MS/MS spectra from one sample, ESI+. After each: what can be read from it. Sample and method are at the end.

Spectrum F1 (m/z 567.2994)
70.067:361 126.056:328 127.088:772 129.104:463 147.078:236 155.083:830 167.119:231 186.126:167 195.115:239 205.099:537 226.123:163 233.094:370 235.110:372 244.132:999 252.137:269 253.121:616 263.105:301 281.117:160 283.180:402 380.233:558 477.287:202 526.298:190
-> By mass alone: 167.119 C9H15N2O+, 129.104 C6H13N2O+, 127.088 C6H11N2O+, 126.056 C6H8NO2+, 70.067 C4H8N+. Retention 2.6 min.

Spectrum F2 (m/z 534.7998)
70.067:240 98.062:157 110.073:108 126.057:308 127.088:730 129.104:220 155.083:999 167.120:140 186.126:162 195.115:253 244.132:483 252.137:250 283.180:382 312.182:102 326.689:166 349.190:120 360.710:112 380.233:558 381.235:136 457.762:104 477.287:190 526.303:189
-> By mass alone: 167.120 C9H15N2O+, 129.104 C6H13N2O+, 127.088 C6H11N2O+, 98.062 C5H8NO+. Retention 2.6 min.

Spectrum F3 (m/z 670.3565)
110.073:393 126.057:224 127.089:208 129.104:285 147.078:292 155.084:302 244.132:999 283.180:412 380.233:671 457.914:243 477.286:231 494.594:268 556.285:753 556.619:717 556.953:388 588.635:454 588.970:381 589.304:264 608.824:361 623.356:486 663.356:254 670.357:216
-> By mass alone: 126.057 C6H8NO2+. Retention 2.6 min.

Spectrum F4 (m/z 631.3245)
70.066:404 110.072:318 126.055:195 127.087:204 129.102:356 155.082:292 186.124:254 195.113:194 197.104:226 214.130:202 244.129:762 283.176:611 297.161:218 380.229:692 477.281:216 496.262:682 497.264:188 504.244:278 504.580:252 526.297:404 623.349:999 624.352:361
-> By mass alone: 70.066 C4H8N+. Retention 2.7 min.

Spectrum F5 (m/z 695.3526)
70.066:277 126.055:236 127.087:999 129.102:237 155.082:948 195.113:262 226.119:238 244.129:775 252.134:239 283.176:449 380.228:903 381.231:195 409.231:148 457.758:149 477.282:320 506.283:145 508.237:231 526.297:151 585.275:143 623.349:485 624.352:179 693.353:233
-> By mass alone: 70.066 C4H8N+. Retention 2.7 min.

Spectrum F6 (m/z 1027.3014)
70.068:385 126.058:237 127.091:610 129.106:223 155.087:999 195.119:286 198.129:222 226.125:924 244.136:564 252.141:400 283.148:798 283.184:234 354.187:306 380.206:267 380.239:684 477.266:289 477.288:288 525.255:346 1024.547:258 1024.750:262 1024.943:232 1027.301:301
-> By mass alone: 155.087 C12H11+. Retention 2.9 min.

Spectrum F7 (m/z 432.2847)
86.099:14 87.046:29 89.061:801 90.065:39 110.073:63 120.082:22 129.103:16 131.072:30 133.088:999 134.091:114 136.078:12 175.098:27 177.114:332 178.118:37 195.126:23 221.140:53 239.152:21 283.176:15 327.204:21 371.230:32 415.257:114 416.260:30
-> Ion formula probably C18H42NO10+. Another ion of the same compound would help confirm this. Retention 3.2 min.

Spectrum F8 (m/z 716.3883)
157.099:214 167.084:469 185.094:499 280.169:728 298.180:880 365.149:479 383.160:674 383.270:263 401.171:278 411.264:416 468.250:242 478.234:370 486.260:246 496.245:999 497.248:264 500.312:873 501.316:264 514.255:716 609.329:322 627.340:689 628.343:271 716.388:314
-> C31H54N7O12+; most likely C31H53N7O12 as [M+H]+. No structure assigned. (p = 0.82). Retention 3.3 min.
Peaks: 716.388 precursor | 627.340 C28H47N6O10+ (C3H7NO2 lost) | 609.329 C28H45N6O9+ | 514.255 C22H36N5O9+ | 486.260 C21H36N5O8+ | 468.250 C21H34N5O7+ | 401.171 C16H25N4O8+ | 185.094 C11H11N3+•

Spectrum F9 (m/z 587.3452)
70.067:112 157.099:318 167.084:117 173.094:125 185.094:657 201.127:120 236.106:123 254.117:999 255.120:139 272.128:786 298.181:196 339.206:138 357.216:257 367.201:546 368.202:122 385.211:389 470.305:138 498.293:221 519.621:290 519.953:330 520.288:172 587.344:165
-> Ion formula probably C26H47N6O9+. A better scan would help confirm this. (p = 0.68). Retention 3.3 min.
Peaks: 587.344 precursor | 498.293 C23H40N5O7+ (C3H7NO2 lost) | 385.211 C17H29N4O6+ | 298.181 C19H24NO2+ | 201.127 C12H15N3+• | 185.094 C11H11N3+• | 173.094 C10H11N3+•

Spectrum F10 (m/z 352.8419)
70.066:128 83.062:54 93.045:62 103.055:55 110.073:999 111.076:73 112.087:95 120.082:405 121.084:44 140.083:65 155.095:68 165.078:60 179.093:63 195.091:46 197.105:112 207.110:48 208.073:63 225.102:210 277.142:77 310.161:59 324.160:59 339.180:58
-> By mass alone: 120.082 C8H10N+, 112.087 C5H10N3+, 103.055 C8H7+, 93.045 C5H5N2+, 70.066 C4H8N+. Retention 3.4 min.

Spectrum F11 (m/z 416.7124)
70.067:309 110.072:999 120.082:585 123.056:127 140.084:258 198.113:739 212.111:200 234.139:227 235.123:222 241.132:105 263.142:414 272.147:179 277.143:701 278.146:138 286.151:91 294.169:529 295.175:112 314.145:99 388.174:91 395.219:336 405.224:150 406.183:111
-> By mass alone: 120.082 C8H10N+. Retention 3.4 min.

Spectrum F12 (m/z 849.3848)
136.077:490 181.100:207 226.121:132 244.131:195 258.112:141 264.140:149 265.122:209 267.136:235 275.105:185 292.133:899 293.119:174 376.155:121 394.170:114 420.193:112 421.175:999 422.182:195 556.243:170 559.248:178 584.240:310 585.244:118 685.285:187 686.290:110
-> Ion formula probably C41H53N8O12+. A better scan would help confirm this. (p = 0.68). Retention 3.5 min.
Peaks: 686.290 C34H44N3O12+ | 264.140 C18H18NO+ | 136.077 C8H10NO+
Possible structures for C41H52N8O12 [M+H]+ (probability): CC(O)C(NC(=O)C(Cc1ccc(O)cc1)NC(=O)C(CCC(N)=O)NC(=O)C(CCC(N)=O)NC(=O)C(N)Cc1ccc(O)cc1)C(=O)NC(Cc1ccccc1)C(=O)O (in silico), p=0.12 | other, p=0.88

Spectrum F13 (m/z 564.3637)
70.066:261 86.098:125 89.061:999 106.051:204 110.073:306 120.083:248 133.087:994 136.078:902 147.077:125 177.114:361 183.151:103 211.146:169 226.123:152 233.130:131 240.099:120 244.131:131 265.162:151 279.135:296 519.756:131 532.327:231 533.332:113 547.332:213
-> The ion is C24H54NO13+. A better scan would help confirm this. (p = 0.92). Retention 3.5 min.
Peaks: 547.332 C24H51O13+ (NH3 lost) | 265.162 C19H21O+ | 240.099 C12H16O5+• | 226.123 C15H16NO+ | 177.114 C11H15NO+• | 133.087 C6H13O3+ | 89.061 C4H9O2+

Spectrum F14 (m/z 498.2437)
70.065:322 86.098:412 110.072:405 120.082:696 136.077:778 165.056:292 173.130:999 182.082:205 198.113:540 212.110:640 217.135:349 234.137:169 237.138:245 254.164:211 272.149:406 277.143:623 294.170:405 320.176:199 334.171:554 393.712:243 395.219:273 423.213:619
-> Mass differences fit C2H5NO2 to 423.213. By mass alone: 136.077 C8H10NO+, 120.082 C8H10N+, 86.098 C5H12N+, 70.065 C4H8N+. Retention 3.6 min.

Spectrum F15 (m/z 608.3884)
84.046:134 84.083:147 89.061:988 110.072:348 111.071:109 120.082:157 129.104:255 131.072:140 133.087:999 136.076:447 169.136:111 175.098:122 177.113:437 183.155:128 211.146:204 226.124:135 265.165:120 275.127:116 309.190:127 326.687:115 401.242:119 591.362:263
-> Ion formula probably C26H58NO14+. Likely class: Organooxygen compounds. (p = 0.79). Retention 3.6 min.
Peaks: 591.362 C26H55O14+ (NH3 lost) | 401.242 C17H37O10+ | 309.190 C14H29O7+ | 275.127 C16H19O4+ | 265.165 C12H25O6+ | 226.124 C15H16NO+ | 177.113 C8H17O4+ | 175.098 C8H15O4+ | 133.087 C6H13O3+ | 89.061 C4H9O2+

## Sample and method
Species: Homo sapiens
Instrument: maXis
Preparation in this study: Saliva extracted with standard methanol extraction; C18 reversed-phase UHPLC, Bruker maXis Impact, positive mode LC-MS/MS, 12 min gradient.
Sample: time: time point 4; extract: methanol; material: saliva
Data set: SEED - Saliva Metabolomics
MassIVE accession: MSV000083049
